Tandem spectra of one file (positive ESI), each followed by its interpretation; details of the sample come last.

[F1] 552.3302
(552.3273 10000) C26H51NO9P+ (precursor)
(535.3275 607)
(534.3179 1704) C26H49NO8P+
(452.2409 1400) C20H39NO8P+
(288.9003 696)
(184.0739 8813) C5H15NO4P+
(125.0022 1400)
(115.9612 731)
(104.1075 2338) C5H14NO+
(86.0987 553)
ID: A weak lead: LPC 18:2;O2, C26H50NO9P, [M+H]+. Confidence 0.82. Elutes at 292 s.

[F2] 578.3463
(576.3235 3062)
(575.3309 1349)
(560.3351 5332) C28H51NO8P+
(559.3134 1242)
(558.3291 2935)
(185.0768 1263)
(184.0745 10000) C5H15NO4P+
(124.9999 1927) C2H6O4P+
(104.1068 2954) C5H14NO+
(86.0966 1842) C5H12N+
ID: C28H53NO9P+; most likely C28H52NO9P as [M+H]+. No structure assigned. Confidence 0.72. Elutes at 292 s.

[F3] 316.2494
(316.2494 10000) C17H34NO4+ (precursor)
(260.0309 111)
(257.1759 572) C14H25O4+
(251.0363 131)
(236.0881 93)
(161.1289 93)
(155.1462 186)
(93.0685 152)
(85.0287 2751) C4H5O2+
(81.0665 91)
ID: Ion formula C17H34NO4+; adduct and structure open. Class: Fatty Acyls. A better scan would help confirm this. Confidence 0.98. Elutes at 293 s.

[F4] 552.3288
(552.3323 5815) C26H51NO9P+ (precursor)
(550.3112 670)
(534.3354 602)
(528.9505 467)
(528.0010 527)
(526.9902 475)
(519.0010 723)
(184.0736 10000) C5H15NO4P+
(124.9978 437)
(104.1065 1740) C5H14NO+
ID: Ion formula probably C26H51NO9P+. Confidence 0.59. Elutes at 293 s.

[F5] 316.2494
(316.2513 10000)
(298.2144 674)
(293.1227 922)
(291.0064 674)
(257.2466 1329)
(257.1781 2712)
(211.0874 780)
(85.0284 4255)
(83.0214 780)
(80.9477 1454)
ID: Ion formula C17H34NO4+; adduct and structure open. Elutes at 294 s.

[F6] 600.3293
(582.3248 3538) C30H49NO8P+
(580.9835 1383)
(566.3282 2632)
(565.3076 1410)
(538.2503 1489)
(351.9887 1223)
(184.0741 10000) C5H15NO4P+
(136.0750 1223) C8H10NO+
(124.9984 1835)
(104.1063 3989) C5H14NO+
ID: Ion formula probably C30H51NO9P+. Class: Glycerophospholipids. Confidence 0.83. Elutes at 296 s.

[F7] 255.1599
(212.0997 562)
(211.0584 542)
(196.1404 2104)
(195.9610 562)
(195.1399 10000) C12H19O2+
(167.1465 1042)
(149.1354 1917)
(139.0753 687) C8H11O2+
(137.0960 1073) C9H13O+
(109.1021 1083) C8H13+
ID: C14H23O4+; most likely C14H22O4 as [M+H]+. No structure assigned. A better scan would help confirm this. Confidence 0.75. Elutes at 300 s.

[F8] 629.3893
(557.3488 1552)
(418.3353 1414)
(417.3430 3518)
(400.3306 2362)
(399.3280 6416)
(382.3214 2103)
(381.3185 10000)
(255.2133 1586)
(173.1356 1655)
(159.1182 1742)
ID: Ion formula probably C33H57O11+. Elutes at 301 s.

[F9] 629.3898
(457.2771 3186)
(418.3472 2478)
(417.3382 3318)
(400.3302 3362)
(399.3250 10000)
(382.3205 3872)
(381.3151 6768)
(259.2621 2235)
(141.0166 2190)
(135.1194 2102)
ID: Ion formula probably C33H57O11+. Elutes at 302 s.

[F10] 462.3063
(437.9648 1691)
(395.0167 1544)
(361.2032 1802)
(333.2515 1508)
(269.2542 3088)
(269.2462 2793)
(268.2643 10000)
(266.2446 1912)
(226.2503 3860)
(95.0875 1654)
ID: Unknown. Elutes at 302 s.

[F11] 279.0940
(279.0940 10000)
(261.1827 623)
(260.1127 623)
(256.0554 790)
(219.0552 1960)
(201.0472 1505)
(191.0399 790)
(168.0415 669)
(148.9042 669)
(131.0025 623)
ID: Ion formula C18H16OP+; adduct and structure open. A better scan would help confirm this. Elutes at 303 s.

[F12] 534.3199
(534.3245 1857) C26H49NO8P+ (precursor)
(518.3230 952)
(517.3078 4126)
(516.3104 10000) C26H47NO7P+
(499.3061 1031) C26H46NO6P+•
(469.5442 746)
(232.8184 730)
(184.0723 9731) C9H12O4+•
(124.9985 1381)
(104.1073 5508) C5H14NO+
ID: Probably PC 18:2, C26H48NO8P, as [M+H]+. Confidence 0.85. Elutes at 308 s.

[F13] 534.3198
(534.3273 1181)
(517.3179 1901)
(516.3042 3948) C24H48NNaO7P+
(287.0597 1107)
(184.0747 10000)
(167.0866 1255) C13H11+
(124.9995 1403)
(104.1063 2362) C5H14NO+
(95.0820 1015)
(86.0966 1494) C5H12N+
ID: Ion formula probably C24H50NNaO8P+. Class: Glycerophospholipids. This ion alone may not settle the call. Confidence 0.88. Elutes at 309 s.

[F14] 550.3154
(550.3151 7119) C26H49NO9P+ (precursor)
(532.3047 1015) C26H47NO8P+
(518.5123 788)
(440.1838 848)
(287.0670 2091) C12H16O6P+
(268.1465 742)
(184.0744 10000) C5H15NO4P+
(167.0900 1652)
(104.1081 2046) C5H14NO+
(86.0993 728)
ID: Ion formula probably C26H49NO9P+. Confidence 0.83. Elutes at 310 s.

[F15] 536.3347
(534.3204 1150)
(520.3362 553)
(519.3271 3152)
(518.3243 10000) C26H49NO7P+
(517.3168 903)
(516.3096 3989)
(185.0803 561) C9H13O4+
(184.0739 8394) C5H15NO4P+
(125.0005 1154) C2H6O4P+
(104.1072 4524) C5H14NO+
ID: C26H51NO8P+; most likely C26H50NO8P as [M+H]+. No structure assigned. Confidence 0.80. Elutes at 311 s.

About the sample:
Organism: Homo sapiens
Instrument: maXis 4G
Preparation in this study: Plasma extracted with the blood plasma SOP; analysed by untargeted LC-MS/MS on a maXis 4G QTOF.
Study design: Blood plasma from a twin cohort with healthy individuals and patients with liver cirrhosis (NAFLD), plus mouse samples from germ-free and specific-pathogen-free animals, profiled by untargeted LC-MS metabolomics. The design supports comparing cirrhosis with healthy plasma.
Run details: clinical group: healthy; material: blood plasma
Title: Nobel twin study blood plasma
